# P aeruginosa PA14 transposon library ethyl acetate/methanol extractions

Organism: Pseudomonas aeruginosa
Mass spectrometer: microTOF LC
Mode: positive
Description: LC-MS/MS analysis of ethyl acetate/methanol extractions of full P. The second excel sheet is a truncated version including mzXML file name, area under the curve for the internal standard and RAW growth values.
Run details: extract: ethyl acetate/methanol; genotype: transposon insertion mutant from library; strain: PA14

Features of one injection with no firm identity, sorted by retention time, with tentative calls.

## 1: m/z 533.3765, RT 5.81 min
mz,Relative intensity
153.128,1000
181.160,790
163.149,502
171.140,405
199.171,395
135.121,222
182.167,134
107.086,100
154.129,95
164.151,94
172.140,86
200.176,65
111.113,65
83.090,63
[M+H]+ of C28H52O9; a weak lead is CCCCCCCCCC(CC(=O)OC(CCCCCCC)CC(=O)O)OC1OC(C)C(O)C(O)C1O or something close to it. Confidence 0.52.
Peaks: 107.086 C8H11+; 153.128 C10H17O+; 163.149 C12H19+; 171.140 C10H19O2+; 181.160 C12H21O+; 199.171 C12H23O2+
Structure candidates for C28H52O9 [M+H]+, most likely first: CCCCCCCCCC(CC(=O)OC(CCCCCCC)CC(=O)O)OC1OC(C)C(O)C(O)C1O 26%; CCCCCCCCCC(CC(=O)O)OC(=O)CC(CCCCCCC)OC1OC(C)C(O)C(O)C1O 18%; not listed 56%

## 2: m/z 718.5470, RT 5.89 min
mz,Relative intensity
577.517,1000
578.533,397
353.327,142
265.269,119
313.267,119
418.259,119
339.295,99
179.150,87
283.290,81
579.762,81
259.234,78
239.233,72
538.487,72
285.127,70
A weak lead: PE 34:1, C39H76NO8P, [M+H]+. A better scan would help confirm this. Confidence 0.51.
Peaks: 418.259 C17H41NO8P+; 577.517 C37H69O4+; 578.533 C33H73NO4P+

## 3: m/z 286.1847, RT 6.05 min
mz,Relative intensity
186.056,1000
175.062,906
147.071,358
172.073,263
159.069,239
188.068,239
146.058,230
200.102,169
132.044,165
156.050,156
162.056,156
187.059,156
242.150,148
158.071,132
Reads as calcium adduct ion (CaC15H29NNa+). A better scan would help confirm this. Confidence 0.77.

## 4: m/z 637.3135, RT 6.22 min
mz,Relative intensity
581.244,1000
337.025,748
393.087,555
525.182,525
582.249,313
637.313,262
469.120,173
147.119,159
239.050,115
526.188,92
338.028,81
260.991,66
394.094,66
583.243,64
Ion formula probably C33H51O8P2+. Confidence 0.58.
Peaks: 260.991 C5H11O8P2+; 393.087 C15H23O8P2+; 469.120 C21H27O8P2+; 525.182 C25H35O8P2+; 581.244 C29H43O8P2+ (C4H8 lost)
Structure candidates for C33H50O8P2 [M+H]+, most likely first: CC(C)(C)c1ccc(OP2(=O)OCC3(CO2)COP(=O)(Oc2ccc(C(C)(C)C)cc2C(C)(C)C)OC3)c(C(C)(C)C)c1 47%; not listed 53%

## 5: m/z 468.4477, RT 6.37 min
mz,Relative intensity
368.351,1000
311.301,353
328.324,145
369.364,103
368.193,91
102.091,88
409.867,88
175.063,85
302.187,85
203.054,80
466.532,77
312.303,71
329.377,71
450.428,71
[M+H]+ of C29H57NO3; a weak lead is CCCCCCCCCCCCCCCCCC(=O)OCCN1C(C)(C)CC(O)CC1(C)C or something close to it. Confidence 0.65.
Peaks: 102.091 C5H12NO+; 328.324 C20H42NO2+; 368.351 C23H46NO2+; 450.428 C29H56NO2+ (H2O lost)
Structure candidates for C29H57NO3 [M+H]+, most likely first: CCCCCCCCCCCCCCCCCC(=O)OCCN1C(C)(C)CC(O)CC1(C)C 65%; not listed 35%

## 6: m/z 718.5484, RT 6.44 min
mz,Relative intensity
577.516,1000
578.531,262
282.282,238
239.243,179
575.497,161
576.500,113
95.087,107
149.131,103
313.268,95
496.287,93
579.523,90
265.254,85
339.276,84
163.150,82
Ion formula probably C39H77NO8P+. Class: Glycerophospholipids. A better scan would help confirm this. Confidence 0.85.
Peaks: 95.087 C7H11+; 149.131 C11H17+; 163.150 C12H19+; 265.254 C18H33O+; 282.282 C18H36NO+; 576.500 C36H66NO4+; 577.516 C37H69O4+; 578.531 C33H73NO4P+

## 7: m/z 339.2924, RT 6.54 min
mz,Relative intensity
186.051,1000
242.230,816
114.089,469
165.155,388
Ion formula probably C21H39O3+. Possibly formed in the source. Much of the strong signal is not assigned to this ion.

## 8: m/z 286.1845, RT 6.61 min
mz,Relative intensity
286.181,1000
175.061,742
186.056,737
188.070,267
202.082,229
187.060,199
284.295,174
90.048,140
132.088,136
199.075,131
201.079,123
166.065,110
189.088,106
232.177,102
Reads as calcium adduct ion (CaC15H29NNa+). A better scan would help confirm this. Confidence 0.63.

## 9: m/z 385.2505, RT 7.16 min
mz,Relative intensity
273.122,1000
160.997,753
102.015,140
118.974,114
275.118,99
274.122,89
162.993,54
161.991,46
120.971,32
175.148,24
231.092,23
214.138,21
Likely formula C19H36N4S2 ([M+H]+, ion C19H37N4S2+). Confidence 0.71.
Peaks: 118.974 C2H3N2S2+; 273.122 C11H21N4S2+
Structure candidates for C19H36N4S2 [M+H]+, most likely first: 6-(dioctylamino)-1H-1,3,5-triazine-2,4-dithione, CCCCCCCCN(CCCCCCCC)c1nc(=S)[nH]c(=S)[nH]1 10%; 6-[bis(2-ethylhexyl)amino]-1H-1,3,5-triazine-2,4-dithione, CCCCC(CC)CN(CC(CC)CCCC)c1nc(=S)[nH]c(=S)[nH]1 6%; not listed 84%

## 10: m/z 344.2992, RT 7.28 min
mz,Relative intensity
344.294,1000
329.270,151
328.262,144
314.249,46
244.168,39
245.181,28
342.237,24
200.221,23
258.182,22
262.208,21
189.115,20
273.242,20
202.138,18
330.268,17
Ion formula probably C23H38NO+. Confidence 0.78.
Peaks: 244.168 C16H22NO+; 258.182 C17H24NO+ (C6H14 lost); 314.249 C21H32NO+ (C2H6 lost); 328.262 C22H34NO+ (CH4 lost); 344.294 precursor

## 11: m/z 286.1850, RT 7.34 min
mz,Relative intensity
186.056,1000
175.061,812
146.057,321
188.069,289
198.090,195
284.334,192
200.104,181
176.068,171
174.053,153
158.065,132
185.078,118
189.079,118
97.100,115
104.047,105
Reads as calcium adduct ion (CaC15H29NNa+). Confidence 0.79.

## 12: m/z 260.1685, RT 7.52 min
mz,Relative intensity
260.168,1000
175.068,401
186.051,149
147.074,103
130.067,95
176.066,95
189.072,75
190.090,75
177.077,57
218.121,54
Reads as calcium adduct ion (CaC15H26N+). A better scan would help confirm this. Confidence 0.67.

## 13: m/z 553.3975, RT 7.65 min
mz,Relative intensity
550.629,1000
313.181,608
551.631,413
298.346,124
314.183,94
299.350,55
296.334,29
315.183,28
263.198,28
Ion formula probably C30H58NaO5S+. Much of the strong signal is not assigned to this ion.

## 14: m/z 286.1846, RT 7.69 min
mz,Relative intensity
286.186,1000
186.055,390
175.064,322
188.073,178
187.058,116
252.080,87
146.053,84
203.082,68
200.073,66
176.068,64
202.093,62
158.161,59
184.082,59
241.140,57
Reads as calcium adduct ion (CaC17H28N+). Confidence 0.60.

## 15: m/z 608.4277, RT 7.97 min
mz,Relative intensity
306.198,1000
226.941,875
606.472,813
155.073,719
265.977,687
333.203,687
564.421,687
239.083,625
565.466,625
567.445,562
A weak lead: PC 23:0, C31H62NO8P, [M+H]+. A better scan would help confirm this. Confidence 0.68.
Peaks: 333.203 C20H29O4+

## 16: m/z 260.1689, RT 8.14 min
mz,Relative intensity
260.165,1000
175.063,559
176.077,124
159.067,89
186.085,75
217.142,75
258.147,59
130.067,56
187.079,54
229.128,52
Reads as calcium adduct ion (CaC15H26N+). A better scan would help confirm this. Confidence 0.69.

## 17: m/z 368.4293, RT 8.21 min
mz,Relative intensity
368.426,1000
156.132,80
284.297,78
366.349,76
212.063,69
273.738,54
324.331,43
Ion formula probably C25H54N+. A better scan would help confirm this.

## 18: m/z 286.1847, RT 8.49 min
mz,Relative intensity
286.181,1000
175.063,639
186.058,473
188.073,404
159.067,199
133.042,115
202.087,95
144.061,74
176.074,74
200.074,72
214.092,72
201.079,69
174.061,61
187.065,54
Reads as calcium adduct ion (CaC17H28N+). Confidence 0.81.
